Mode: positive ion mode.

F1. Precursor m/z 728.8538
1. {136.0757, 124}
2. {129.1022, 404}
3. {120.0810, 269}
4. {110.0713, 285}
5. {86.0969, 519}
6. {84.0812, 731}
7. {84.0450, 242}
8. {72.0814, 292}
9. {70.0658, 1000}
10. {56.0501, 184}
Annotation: Fragments with one fitting formula: 120.0810 C8H10N+, 110.0713 C5H8N3+, 86.0969 C5H12N+, 84.0812 C5H10N+, 84.0450 C4H6NO+, 72.0814 C4H10N+, 70.0658 C4H8N+, 56.0501 C3H6N+. No confident formula. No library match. Retention time: 6.1 min.

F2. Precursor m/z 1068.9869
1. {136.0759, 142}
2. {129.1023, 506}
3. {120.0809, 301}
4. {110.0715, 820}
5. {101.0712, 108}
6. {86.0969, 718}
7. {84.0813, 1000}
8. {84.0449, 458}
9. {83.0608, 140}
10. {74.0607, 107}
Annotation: Fragments with one fitting formula: 120.0809 C8H10N+, 101.0712 C4H9N2O+, 86.0969 C5H12N+, 84.0813 C5H10N+, 84.0449 C4H6NO+, 83.0608 C4H7N2+, 74.0607 C3H8NO+. No confident formula. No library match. Retention time: 6.1 min.

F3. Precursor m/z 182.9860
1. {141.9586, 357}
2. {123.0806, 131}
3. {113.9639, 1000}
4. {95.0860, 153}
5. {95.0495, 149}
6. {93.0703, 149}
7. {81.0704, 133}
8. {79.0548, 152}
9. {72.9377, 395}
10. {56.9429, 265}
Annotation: Likely iron adduct ion: FeC5H7N2O2+. Retention time: 2.3 min.

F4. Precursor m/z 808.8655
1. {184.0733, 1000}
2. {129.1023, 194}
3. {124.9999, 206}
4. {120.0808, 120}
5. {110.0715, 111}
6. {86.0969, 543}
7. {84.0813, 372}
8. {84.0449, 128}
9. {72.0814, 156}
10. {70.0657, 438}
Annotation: Fragments with one fitting formula: 120.0808 C8H10N+, 110.0715 C5H8N3+, 86.0969 C5H12N+, 84.0813 C5H10N+, 84.0449 C4H6NO+, 72.0814 C4H10N+, 70.0657 C4H8N+. No confident formula. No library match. Retention time: 5.9 min.

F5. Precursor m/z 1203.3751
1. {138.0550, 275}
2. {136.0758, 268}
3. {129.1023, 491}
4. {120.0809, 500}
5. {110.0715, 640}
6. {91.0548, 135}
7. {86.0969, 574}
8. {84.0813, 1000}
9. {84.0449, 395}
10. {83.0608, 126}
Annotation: Fragments with one fitting formula: 120.0809 C8H10N+, 91.0548 C7H7+, 86.0969 C5H12N+, 84.0813 C5H10N+, 84.0449 C4H6NO+, 83.0608 C4H7N2+. No confident formula. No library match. Retention time: 6.0 min.

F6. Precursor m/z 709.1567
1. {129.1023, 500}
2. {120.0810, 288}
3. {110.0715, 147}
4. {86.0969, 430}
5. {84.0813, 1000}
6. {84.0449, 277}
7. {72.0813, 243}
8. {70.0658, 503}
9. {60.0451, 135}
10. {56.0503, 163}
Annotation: Fragments with one fitting formula: 120.0810 C8H10N+, 86.0969 C5H12N+, 84.0813 C5H10N+, 84.0449 C4H6NO+, 72.0813 C4H10N+, 70.0658 C4H8N+, 60.0451 C2H6NO+, 56.0503 C3H6N+. No confident formula. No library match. Retention time: 6.0 min.

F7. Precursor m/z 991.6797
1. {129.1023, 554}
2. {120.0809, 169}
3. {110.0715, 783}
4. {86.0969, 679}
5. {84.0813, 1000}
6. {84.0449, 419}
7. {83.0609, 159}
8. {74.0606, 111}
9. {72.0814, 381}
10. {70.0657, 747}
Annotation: Fragments with one fitting formula: 120.0809 C8H10N+, 86.0969 C5H12N+, 84.0813 C5H10N+, 84.0449 C4H6NO+, 83.0609 C4H7N2+, 74.0606 C3H8NO+, 72.0814 C4H10N+, 70.0657 C4H8N+. No confident formula. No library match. Retention time: 6.0 min.

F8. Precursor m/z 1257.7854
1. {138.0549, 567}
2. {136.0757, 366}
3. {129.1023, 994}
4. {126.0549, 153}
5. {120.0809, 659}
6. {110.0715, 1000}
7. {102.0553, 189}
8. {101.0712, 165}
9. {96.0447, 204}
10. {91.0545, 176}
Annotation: Fragments with one fitting formula: 120.0809 C8H10N+, 110.0715 C5H8N3+, 102.0553 C4H8NO2+, 101.0712 C4H9N2O+, 91.0545 C7H7+. No confident formula. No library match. Retention time: 6.0 min.

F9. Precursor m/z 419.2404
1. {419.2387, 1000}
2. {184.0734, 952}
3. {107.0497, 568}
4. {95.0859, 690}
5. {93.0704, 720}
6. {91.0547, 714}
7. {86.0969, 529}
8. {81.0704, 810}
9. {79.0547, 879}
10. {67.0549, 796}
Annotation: Fragments with one fitting formula: 107.0497 C7H7O+, 95.0859 C7H11+, 93.0704 C7H9+, 91.0547 C7H7+, 86.0969 C5H12N+, 81.0704 C6H9+, 79.0547 C6H7+, 67.0549 C5H7+. No confident formula. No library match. Retention time: 2.6 min.

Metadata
Source: Mus musculus
Instrument: Q Exactive
Study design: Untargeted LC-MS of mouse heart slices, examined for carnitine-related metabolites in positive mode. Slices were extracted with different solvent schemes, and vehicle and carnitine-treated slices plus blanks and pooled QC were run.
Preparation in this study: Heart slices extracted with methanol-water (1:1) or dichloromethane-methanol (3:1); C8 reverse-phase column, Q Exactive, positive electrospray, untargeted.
Material: heart slices
Method: C8 column, positive mode, Q Exactive
Latitude and longitude as deposited: 35.19 N, 97.44 W
Extract: methanol-water (1:1)
Study: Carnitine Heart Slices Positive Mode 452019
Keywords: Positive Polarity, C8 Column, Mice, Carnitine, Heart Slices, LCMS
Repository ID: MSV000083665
